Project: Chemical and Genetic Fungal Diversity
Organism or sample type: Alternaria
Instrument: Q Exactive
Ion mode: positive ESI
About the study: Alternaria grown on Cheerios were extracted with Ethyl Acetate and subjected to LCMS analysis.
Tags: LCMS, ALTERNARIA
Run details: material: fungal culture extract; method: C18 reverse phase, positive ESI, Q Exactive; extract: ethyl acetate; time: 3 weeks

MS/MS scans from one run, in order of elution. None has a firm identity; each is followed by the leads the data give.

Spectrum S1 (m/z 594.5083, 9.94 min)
81.0699 999 C6H9+
95.0855 922 C7H11+
279.2318 700 C18H31O2+
109.1012 669 C8H13+
194.1176 648 C11H16NO2+
67.0543 580 C5H7+
114.0550 473
453.3067 404
123.1168 394 C9H15+
481.3018 386
83.0856 273 C6H11+
69.0699 268 C5H9+
157.0969 268
97.1013 225 C7H13+
135.1167 219 C10H15+
121.1012 216
137.1324 210 C10H17+
147.1169 199 C11H15+
439.2922 197
261.2216 195 C18H29O+
107.0855 186 C8H11+
263.2363 177 C18H31O+
58.0654 176
559.4718 167 C36H63O4+ (loss of H2O + NH3)
467.2863 163
133.1010 160 C10H13+
299.2576 155 C18H35O3+
149.1324 152 C11H17+
86.0600 148
93.0700 140 C7H9+
161.1322 138 C12H17+
163.1480 126 C12H19+
541.4600 124 C36H61O3+ (loss of 2 H2O + NH3)
245.2262 122 C18H29+
57.0702 122 C4H9+
243.2105 119 C18H27+
Result: Ion formula probably C36H68NO5+. Confidence 0.88.

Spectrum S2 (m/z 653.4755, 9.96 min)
653.4741 999 precursor
119.0855 700 C9H11+
317.2084 229 C18H30NaO3+
373.2345 145 C21H34NaO4+
120.0888 36
Result: Likely formula C39H66O6 ([M+Na]+, ion C39H66NaO6+). Confidence 0.88.

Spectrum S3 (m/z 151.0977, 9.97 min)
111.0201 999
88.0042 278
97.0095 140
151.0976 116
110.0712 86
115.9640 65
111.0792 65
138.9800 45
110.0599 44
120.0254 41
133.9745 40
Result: Ion formula probably C7H11N4+. Much of the strong signal is not assigned to this ion.

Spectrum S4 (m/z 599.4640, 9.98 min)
599.4621 999 precursor
321.2396 272 C18H34NaO3+
81.0699 169 C6H9+
67.0543 136 C5H7+
95.0855 131 C7H11+
69.0700 63 C5H9+
109.1011 63 C8H13+
319.2241 56 C18H32NaO3+
93.0698 54 C7H9+
121.1010 45
107.0853 35 C8H11+
83.0854 32 C6H11+
123.1168 31 C9H15+
55.0546 30 C4H7+
79.0543 30 C6H7+
97.1009 26 C7H13+
322.2416 24
119.0852 24 C9H11+
135.1165 23 C10H15+
133.1007 22 C10H13+
57.0700 21 C4H9+
91.0540 21 C7H7+
105.0695 20 C8H9+
317.2067 17
161.1321 17 C12H17+
137.1323 16 C10H17+
177.0880 16 C9H14NaO2+
279.2315 16 C18H31O2+
306.2776 16
Result: Ion formula probably C36H64NaO5+.

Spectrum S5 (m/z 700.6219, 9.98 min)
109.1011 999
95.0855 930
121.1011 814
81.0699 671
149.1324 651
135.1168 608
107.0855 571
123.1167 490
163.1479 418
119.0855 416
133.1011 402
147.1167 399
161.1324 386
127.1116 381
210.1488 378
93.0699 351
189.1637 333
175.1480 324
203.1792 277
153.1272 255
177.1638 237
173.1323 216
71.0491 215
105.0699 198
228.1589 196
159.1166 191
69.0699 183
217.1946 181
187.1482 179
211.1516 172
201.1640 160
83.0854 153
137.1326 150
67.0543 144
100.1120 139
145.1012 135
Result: Ranked ion formulas (unconfirmed): C45H82NO4+, score 0.64. Under C45H82NO4+: fragments: 228.1589 C12H22NO3+, 217.1946 C16H25+, 210.1488 C12H20NO2+, 203.1792 C15H23+, 201.1640 C15H21+, 189.1637 C14H21+, 187.1482 C14H19+, 177.1638 C13H21+, 175.1480 C13H19+, 173.1323 C13H17+, 163.1479 C12H19+, 161.1324 C12H17+, 159.1166 C12H15+, 153.1272 C10H17O+, 149.1324 C11H17+, 147.1167 C11H15+, 145.1012 C11H13+, 137.1326 C10H17+, 135.1168 C10H15+, 133.1011 C10H13+, 127.1116 C8H15O+, 123.1167 C9H15+, 119.0855 C9H11+, 109.1011 C8H13+, 107.0855 C8H11+, 105.0699 C8H9+, 95.0855 C7H11+, 93.0699 C7H9+, 83.0854 C6H11+, 81.0699 C6H9+, 71.0491 C4H7O+, 69.0699 C5H9+, 67.0543 C5H7+. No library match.

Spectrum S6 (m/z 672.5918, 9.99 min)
95.0855 999 C7H11+
109.1011 912 C8H13+
121.1011 764
119.0855 755 C9H11+
81.0699 717 C6H9+
135.1168 553 C10H15+
149.1325 550 C11H17+
107.0854 499 C8H11+
163.1479 444 C12H19+
123.1169 443 C9H15+
127.1118 427 C8H15O+
133.1011 373 C10H13+
161.1324 349 C12H17+
175.1485 345 C13H19+
147.1170 339 C11H15+
189.1640 319 C14H21+
93.0699 298 C7H9+
177.0881 263
105.0697 245 C8H9+
203.1796 240 C15H23+
83.0855 238 C6H11+
97.1012 235 C7H13+
120.0888 230
177.1638 227 C13H21+
173.1322 223 C13H17+
207.0988 210
69.0700 200 C5H9+
67.0544 192 C5H7+
159.1168 192 C12H15+
153.1273 191 C10H17O+
71.0492 167 C4H7O+
619.5351 167
57.0702 151 C4H9+
217.1953 141 C16H25+
145.1011 140 C11H13+
113.0962 137 C7H13O+
Result: Ion formula probably C43H78NO4+. Confidence 0.63.

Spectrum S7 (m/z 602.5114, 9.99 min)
62.0602 999 C2H8NO+
306.2789 410 C20H36NO+
95.0855 232 C7H11+
177.0883 217 C9H14NaO2+
322.2738 194 C20H36NO2+
81.0699 185 C6H9+
109.1012 144 C8H13+
121.1012 125
207.0987 116 C10H16NaO3+
67.0543 109 C5H7+
135.1168 108 C10H15+
149.1324 95 C11H17+
107.0855 93 C8H11+
93.0699 79 C7H9+
123.1167 75 C9H15+
163.1479 71 C12H19+
159.1168 66 C12H15+
69.0699 65 C5H9+
83.0855 58 C6H11+
161.1323 54 C12H17+
243.2108 54 C18H27+
133.1012 54 C10H13+
147.1167 51 C11H15+
304.2632 49 C20H34NO+
173.1324 47 C13H17+
261.2212 47 C18H29O+
307.2832 46
175.1480 42 C13H19+
119.0856 41 C9H11+
105.0698 41 C8H9+
203.1795 40 C15H23+
Result: Probably Cer 36:2;O3, C36H69NO4, as [M+Na]+. Another ion of the same compound would help confirm this. Confidence 0.73.

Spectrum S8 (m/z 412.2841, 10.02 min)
214.1073 999
182.1176 749 C10H16NO2+
412.2842 488 precursor
394.2737 214 C26H36NO2+ (loss of H2O)
170.1174 162 C9H16NO2+
213.1638 143 C16H21+
225.1637 102 C17H21+
196.0966 91 C10H14NO3+
231.1742 84 C16H23O+
143.0855 83 C11H11+
196.1331 76 C11H18NO2+
217.1948 76 C16H25+
384.2889 69 C25H38NO2+ (loss of CO)
215.1109 68
224.1645 66 C13H22NO2+
119.0855 52 C9H11+
109.1012 52 C8H13+
97.0648 51 C6H9O+
201.1639 51 C15H21+
95.0855 50 C7H11+
140.0341 46 C6H6NO3+
243.1738 45 C17H23O+
183.1208 43
395.2780 43
Result: Ion formula C26H38NO3+; adduct and structure open. Confidence 0.99.
